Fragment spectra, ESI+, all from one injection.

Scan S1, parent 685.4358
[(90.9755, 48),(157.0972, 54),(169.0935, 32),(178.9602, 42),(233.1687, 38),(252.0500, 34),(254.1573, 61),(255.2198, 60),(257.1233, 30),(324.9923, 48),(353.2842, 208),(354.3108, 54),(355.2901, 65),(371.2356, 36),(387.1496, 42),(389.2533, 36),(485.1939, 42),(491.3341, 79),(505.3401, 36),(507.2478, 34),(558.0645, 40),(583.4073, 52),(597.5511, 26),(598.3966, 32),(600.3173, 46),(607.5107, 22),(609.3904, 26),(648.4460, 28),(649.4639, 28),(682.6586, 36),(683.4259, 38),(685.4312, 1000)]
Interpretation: Composition C42H63NaO4P+; not identified further. Another ion of the same compound would help confirm this. Retention time: 11.1 min.

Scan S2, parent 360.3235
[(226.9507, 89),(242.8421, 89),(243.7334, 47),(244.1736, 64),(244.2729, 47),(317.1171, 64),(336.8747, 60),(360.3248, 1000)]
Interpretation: Best ion formula, uncertain: C22H43NNaO+. Another ion of the same compound would help confirm this. Retention time: 11.4 min.

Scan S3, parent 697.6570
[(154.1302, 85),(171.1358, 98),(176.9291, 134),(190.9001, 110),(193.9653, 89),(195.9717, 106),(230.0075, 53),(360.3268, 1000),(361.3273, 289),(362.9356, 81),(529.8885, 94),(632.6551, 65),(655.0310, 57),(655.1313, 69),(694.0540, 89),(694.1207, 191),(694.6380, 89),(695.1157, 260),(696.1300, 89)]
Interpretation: Composition C44H86N2NaO2+; not identified further. A better scan would help confirm this. Retention time: 11.4 min.

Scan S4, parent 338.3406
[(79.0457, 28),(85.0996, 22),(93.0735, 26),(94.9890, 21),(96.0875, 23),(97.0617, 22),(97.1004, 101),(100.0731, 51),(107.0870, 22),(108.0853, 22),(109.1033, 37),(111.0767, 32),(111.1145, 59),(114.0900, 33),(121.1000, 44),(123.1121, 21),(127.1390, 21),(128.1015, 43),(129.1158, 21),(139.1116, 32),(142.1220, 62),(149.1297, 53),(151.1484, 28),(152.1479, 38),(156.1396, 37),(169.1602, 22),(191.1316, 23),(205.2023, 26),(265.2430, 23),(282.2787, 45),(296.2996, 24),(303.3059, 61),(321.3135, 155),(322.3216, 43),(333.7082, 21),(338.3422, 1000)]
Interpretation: Neutral losses: NH3 to 321.3135, C4H8 to 282.2787. Likely the lipid FA 22:1 amide (C22H43NO, [M+H]+). Retention time: 11.4 min.

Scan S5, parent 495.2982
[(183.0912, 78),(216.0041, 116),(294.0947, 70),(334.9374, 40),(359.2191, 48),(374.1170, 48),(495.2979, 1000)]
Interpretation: Composition C29H45NaO3P+; not identified further. Another ion of the same compound would help confirm this. Retention time: 11.6 min.

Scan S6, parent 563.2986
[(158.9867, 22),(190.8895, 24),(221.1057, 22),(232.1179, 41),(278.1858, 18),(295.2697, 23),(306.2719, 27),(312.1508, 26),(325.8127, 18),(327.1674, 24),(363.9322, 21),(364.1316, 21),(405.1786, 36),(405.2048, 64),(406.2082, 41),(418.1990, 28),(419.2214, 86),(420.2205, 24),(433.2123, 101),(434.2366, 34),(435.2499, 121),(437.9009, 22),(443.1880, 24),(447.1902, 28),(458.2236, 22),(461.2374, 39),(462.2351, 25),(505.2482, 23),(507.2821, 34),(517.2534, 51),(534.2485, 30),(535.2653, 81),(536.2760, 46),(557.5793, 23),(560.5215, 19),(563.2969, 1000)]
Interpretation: Neutral losses: C2H4 to 535.2653, C2H6O to 517.2534. Formula: undetermined. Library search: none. Retention time: 11.8 min.

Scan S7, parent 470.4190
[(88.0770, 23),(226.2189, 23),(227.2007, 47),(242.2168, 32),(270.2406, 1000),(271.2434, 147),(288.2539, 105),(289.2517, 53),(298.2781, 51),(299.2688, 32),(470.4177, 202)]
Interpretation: Best ion formula, uncertain: C28H56NO4+. A better scan would help confirm this. Retention time: 11.8 min.

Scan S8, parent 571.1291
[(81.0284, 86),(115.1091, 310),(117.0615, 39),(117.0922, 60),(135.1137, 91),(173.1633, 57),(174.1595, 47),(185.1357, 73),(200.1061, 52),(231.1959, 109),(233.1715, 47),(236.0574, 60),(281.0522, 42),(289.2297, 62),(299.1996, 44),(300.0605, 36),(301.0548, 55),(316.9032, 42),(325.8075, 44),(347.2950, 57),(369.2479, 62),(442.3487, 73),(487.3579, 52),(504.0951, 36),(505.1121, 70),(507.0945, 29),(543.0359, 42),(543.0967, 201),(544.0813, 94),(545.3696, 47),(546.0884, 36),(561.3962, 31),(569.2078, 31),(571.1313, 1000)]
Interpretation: Neutral losses: C2H4 to 543.0967. Fragments with one fitting formula: 174.1595 C8H20N3O+. Formula: undetermined. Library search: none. Retention time: 11.9 min.

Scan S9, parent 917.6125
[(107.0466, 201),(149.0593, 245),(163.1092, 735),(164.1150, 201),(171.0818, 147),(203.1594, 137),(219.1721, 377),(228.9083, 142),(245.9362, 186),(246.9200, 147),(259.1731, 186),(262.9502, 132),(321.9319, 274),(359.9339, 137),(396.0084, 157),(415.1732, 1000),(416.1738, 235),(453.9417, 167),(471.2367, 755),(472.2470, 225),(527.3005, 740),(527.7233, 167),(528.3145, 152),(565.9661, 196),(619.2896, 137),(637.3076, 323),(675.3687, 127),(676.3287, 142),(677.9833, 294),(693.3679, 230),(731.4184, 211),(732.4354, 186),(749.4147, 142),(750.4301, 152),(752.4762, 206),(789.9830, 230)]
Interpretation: Best ion formula, uncertain: C56H85O10+. Some main peaks are unassigned, so the spectrum may be mixed. Retention time: 12.3 min.

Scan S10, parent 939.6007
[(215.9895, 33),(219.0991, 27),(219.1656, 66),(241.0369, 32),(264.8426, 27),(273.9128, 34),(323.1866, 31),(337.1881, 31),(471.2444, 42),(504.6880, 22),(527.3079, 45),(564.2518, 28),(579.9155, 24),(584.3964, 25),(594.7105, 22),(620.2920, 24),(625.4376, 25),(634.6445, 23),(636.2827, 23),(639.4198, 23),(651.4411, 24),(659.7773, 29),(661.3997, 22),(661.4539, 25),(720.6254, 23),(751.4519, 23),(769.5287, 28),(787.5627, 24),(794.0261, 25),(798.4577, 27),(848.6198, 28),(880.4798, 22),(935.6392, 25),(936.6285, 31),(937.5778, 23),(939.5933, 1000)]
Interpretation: Best ion formula, uncertain: C56H84NaO10+. Another ion of the same compound would help confirm this. Retention time: 12.3 min.

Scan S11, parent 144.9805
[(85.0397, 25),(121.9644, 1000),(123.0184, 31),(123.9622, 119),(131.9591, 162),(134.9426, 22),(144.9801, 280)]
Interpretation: Likely inorganic or metal-containing ion. Retention time: 12.6 min.

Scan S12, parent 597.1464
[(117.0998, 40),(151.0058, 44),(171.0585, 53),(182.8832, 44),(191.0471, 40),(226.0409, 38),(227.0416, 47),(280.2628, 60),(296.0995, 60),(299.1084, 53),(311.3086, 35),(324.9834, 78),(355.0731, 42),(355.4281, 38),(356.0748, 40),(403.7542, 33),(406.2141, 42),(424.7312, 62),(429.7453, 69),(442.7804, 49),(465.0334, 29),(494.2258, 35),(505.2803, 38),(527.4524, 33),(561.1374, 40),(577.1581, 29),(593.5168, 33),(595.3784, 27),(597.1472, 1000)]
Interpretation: Likely siloxane background ion. A better scan would help confirm this. Retention time: 12.6 min.

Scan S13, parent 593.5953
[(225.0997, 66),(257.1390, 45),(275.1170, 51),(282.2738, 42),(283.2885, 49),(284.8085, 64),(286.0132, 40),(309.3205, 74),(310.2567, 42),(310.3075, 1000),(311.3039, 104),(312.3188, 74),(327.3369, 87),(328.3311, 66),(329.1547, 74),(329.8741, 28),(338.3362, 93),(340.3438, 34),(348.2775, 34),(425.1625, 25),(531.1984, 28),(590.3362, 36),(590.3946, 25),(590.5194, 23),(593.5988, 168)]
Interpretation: [M+H]+ of C38H76N2O2; a weak lead is CCCCCCCCCCCCCCCCCC(=O)NCCNC(=O)CCCCCCCCCCCCCCCCC or something close to it. Retention time: 13.1 min.
Chance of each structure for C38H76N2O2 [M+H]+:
CCCCCCCCCCCCCCCCCC(=O)NCCNC(=O)CCCCCCCCCCCCCCCCC (0.66)
other (0.34)

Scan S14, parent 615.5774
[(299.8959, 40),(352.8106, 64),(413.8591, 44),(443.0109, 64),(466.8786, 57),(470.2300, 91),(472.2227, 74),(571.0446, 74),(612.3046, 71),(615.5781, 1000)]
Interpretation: Composition C38H76N2NaO2+; not identified further. Another ion of the same compound would help confirm this. Retention time: 13.1 min.

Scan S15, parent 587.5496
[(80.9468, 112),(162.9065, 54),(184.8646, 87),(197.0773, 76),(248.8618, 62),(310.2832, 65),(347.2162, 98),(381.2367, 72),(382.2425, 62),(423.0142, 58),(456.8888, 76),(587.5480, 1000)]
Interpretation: Best ion formula, uncertain: C36H72N2NaO2+. Another ion of the same compound would help confirm this. Retention time: 13.1 min.

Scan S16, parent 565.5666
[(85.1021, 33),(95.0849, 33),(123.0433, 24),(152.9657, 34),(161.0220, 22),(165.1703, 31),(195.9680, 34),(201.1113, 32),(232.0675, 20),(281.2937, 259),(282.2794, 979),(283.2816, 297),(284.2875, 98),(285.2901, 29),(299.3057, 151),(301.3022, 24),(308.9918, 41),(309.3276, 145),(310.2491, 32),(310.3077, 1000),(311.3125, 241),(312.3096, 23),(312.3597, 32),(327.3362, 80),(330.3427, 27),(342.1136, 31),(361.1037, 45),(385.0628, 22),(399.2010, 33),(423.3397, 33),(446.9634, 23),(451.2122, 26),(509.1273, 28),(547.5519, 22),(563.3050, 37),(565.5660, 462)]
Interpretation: [M+H]+ of C36H72N2O2; probably N-[2-(hexadecanoylamino)ethyl]octadecanamide, CCCCCCCCCCCCCCCCCC(=O)NCCNC(=O)CCCCCCCCCCCCCCC or a near isomer. Retention time: 13.1 min.
Chance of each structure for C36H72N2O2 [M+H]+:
N-[2-(hexadecanoylamino)ethyl]octadecanamide, CCCCCCCCCCCCCCCCCC(=O)NCCNC(=O)CCCCCCCCCCCCCCC (0.72)
other (0.28)

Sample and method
Instrument: maXis 4G
Study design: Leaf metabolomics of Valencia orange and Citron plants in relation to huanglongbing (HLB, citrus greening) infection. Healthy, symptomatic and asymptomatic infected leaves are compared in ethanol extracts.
Run type: blank
Dataset: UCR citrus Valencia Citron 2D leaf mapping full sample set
